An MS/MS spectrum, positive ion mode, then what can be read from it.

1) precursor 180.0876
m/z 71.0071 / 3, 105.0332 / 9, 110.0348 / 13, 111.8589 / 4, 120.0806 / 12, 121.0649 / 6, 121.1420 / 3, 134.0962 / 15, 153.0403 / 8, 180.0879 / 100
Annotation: Ion formula C7H10N5O+; adduct and structure open. A better scan would help confirm this. tR 151 s.

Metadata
Organism or sample type: Mus musculus
MS platform: Q Exactive
Study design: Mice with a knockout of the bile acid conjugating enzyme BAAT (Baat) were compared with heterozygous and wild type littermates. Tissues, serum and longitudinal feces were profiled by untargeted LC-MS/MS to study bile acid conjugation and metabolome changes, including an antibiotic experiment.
Sample metadata: material: duodenum; extract: 70% methanol; genotype: wild type
Title: BAAT knockout mouse metabolome
